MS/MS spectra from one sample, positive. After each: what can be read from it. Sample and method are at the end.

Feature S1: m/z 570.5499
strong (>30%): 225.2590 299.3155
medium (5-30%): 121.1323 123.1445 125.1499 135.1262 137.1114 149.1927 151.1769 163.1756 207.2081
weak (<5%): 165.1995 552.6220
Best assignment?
Best ion formula, uncertain: C35H72NO4+. A better scan would help confirm this. Retention 22.8 min.

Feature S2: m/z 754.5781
strong (>30%): 363.3873 364.3001 [C19H43NO3P+] 391.4151 392.3575
medium (5-30%): 736.6196
weak (<5%): 266.3227
Identity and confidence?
Best ion formula, uncertain: C43H81NO7P+. Class: Glycerophospholipids. A better scan would help confirm this. Estimated probability 0.85. Retention 22.7 min.

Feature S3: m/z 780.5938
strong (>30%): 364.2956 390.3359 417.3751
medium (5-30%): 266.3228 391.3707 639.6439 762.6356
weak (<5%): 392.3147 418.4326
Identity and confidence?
Best ion formula, uncertain: C45H83NO7P+. Retention 22.7 min.

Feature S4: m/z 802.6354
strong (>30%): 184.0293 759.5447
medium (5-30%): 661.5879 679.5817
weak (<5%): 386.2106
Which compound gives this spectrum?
Best ion formula, uncertain: C45H89NO8P+. A better scan would help confirm this. Much of the strong signal is not assigned to this ion. Retention 22.7 min.

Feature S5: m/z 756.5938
strong (>30%): 364.2620 [C18H39NO4P+] 390.2796 [C20H41NO4P+] 393.3406 [C28H43N+•] 712.5574
medium (5-30%): 339.3021 367.3204 392.3281 418.3023 592.5861 [C42H74N+] 711.5775 713.5273 738.5676
weak (<5%): 365.2652
What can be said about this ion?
Lipid PE O-38:3 (C43H82NO7P, [M+H]+); chains and positions are not fixed. A better scan would help confirm this. Estimated probability 0.93. Retention 23.3 min.

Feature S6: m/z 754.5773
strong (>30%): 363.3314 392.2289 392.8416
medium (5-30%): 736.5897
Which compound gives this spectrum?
Ion formula C43H81NO7P+; adduct and structure open. A better scan would help confirm this. Much of the strong signal is not assigned to this ion. Retention 22.9 min.

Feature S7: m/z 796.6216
strong (>30%): 146.9827 [C2H5NaO4P+] 591.5745 [C39H75O3+] 737.5497 [C41H79NaO7P+]
medium (5-30%): 613.5571 796.6219 [C44H88NNaO7P+ precursor]
Annotation?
Best ion formula, uncertain: C44H88NNaO7P+. Class: Glycerophospholipids. Estimated probability 0.80. Retention 23.0 min.

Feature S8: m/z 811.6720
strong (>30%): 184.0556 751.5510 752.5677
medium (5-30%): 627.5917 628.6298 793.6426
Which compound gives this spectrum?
Best ion formula, uncertain: C47H92N2O6P+. A better scan would help confirm this. Much of the strong signal is not assigned to this ion. Retention 22.4 min.

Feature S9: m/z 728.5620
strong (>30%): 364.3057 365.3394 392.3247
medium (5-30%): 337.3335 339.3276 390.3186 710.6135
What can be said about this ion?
Best ion formula, uncertain: C41H79NO7P+. A better scan would help confirm this. Retention 22.4 min.

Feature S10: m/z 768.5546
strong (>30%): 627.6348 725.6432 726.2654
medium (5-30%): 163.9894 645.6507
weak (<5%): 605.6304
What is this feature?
Ion formula C41H80NNaO8P+; adduct and structure open. A better scan would help confirm this. Much of the strong signal is not assigned to this ion. Retention 22.5 min.

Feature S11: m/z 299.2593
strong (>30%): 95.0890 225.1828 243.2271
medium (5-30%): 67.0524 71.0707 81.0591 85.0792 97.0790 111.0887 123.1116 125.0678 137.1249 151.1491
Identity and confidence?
Ion formula C18H35O3+; adduct and structure open. A better scan would help confirm this. Much of the strong signal is not assigned to this ion. Retention 22.8 min.

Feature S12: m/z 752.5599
strong (>30%): 120.9666 164.0091 [C2H8NNaO4P+] 279.2695 [C19H35O+] 469.2711 [C23H43NaO6P+] 589.5582 [C39H73O3+] 709.5176 [C39H75NaO7P+]
medium (5-30%): 95.0859 [C7H11+] 97.0652 [C6H9O+] 97.1016 [C7H13+] 109.1017 [C8H13+] 121.1017 [C9H13+] 135.1175 [C10H15+] 145.9985 [C2H6NNaO3P+] 184.0741 386.2448 [C18H38NNaO4P+] 417.2393 [C19H39NaO6P+] 611.5401 [C39H72NaO3+] 752.5591 [C41H80NNaO7P+ precursor]
Best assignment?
Best ion formula, uncertain: C41H80NNaO7P+. Class: Glycerophospholipids. A better scan would help confirm this. Estimated probability 0.89. Retention 23.1 min.

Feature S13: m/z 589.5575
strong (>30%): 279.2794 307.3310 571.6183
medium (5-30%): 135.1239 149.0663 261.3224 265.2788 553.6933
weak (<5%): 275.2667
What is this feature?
Ion formula C39H73O3+; adduct and structure open. A better scan would help confirm this. Much of the strong signal is not assigned to this ion. Retention 23.1 min.

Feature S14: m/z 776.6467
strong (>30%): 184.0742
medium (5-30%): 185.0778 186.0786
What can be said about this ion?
Likely the lipid PC O-36:1 (C44H88NO7P, [M+H]+). The selected precursor is its M+2 isotope peak. Estimated probability 0.79. Retention 23.2 min.

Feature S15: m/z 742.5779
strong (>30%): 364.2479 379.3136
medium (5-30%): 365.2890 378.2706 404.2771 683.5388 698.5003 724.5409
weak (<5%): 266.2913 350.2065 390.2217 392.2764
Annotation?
Best ion formula, uncertain: C42H81NO7P+. A better scan would help confirm this. Retention 22.8 min.

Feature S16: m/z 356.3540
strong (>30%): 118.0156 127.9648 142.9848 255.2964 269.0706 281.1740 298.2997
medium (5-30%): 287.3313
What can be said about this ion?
Best ion formula, uncertain: C22H46NO2+. Much of the strong signal is not assigned to this ion. Retention 23.3 min.

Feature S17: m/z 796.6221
strong (>30%): 146.9825 [C2H5NaO4P+] 591.5739 [C39H75O3+] 737.5489 [C41H79NaO7P+]
medium (5-30%): 613.5560 [C39H74NaO3+]
Annotation?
Best ion formula, uncertain: C44H88NNaO7P+. Class: Glycerophospholipids. Estimated probability 0.80. Retention 23.2 min.

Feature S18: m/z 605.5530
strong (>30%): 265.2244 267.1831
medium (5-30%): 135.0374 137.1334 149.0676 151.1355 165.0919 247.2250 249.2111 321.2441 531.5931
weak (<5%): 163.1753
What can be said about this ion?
Ion formula C39H73O4+; adduct and structure open. A better scan would help confirm this. Much of the strong signal is not assigned to this ion. Retention 22.5 min.

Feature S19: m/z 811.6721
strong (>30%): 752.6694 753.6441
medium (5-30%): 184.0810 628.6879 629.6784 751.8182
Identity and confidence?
Best ion formula, uncertain: C47H92N2O6P+. A better scan would help confirm this. Retention 22.4 min.

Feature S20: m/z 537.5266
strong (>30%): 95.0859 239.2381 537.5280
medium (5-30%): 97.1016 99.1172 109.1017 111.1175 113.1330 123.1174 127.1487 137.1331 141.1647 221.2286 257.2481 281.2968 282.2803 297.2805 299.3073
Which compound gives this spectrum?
Low-mass fragments fit 141.1647 C10H21+, 137.1331 C10H17+, 127.1487 C9H19+, 123.1174 C9H15+, 113.1330 C8H17+, 111.1175 C8H15+, 109.1017 C8H13+, 99.1172 C7H15+, 97.1016 C7H13+, 95.0859 C7H11+. No formula scored well. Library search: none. Retention 22.7 min.

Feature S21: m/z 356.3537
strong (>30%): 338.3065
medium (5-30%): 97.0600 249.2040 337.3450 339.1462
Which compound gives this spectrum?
Best ion formula, uncertain: C22H46NO2+. Much of the strong signal is not assigned to this ion. Retention 22.9 min.

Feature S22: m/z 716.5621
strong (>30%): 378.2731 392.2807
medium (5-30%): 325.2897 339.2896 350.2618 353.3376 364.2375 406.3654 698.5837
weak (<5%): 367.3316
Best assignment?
Best ion formula, uncertain: C40H79NO7P+. Retention 22.8 min.

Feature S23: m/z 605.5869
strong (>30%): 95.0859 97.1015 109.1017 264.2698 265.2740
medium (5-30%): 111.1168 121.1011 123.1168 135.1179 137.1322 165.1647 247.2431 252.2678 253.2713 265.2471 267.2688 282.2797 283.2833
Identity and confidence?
Low-mass fragments fit 165.1647 C12H21+, 135.1179 C10H15+, 109.1017 C8H13+, 97.1015 C7H13+, 95.0859 C7H11+. No formula scored well. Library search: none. Retention 23.0 min.

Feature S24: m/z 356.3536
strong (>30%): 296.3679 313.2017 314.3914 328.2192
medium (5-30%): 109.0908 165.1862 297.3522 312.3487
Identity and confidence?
Ion formula C22H46NO2+; adduct and structure open. Much of the strong signal is not assigned to this ion. Retention 22.6 min.

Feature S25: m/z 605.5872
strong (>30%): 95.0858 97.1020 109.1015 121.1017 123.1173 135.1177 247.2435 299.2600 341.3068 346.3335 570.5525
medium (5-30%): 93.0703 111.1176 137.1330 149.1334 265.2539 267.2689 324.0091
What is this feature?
Likely inorganic or metal-containing ion. A better scan would help confirm this. Estimated probability 0.78. Retention 22.8 min.

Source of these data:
Organism: Homo sapiens
Acquired on: LTQ Orbitrap Velos
Preparation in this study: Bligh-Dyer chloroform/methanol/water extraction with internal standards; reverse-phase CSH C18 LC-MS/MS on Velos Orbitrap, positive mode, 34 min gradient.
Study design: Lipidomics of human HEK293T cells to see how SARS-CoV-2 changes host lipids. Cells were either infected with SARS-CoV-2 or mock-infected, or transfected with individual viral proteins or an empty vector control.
Treatment: viral protein NSP7 plasmid
Strain: HEK293T
Material: cells
Time: 48 h
Dataset: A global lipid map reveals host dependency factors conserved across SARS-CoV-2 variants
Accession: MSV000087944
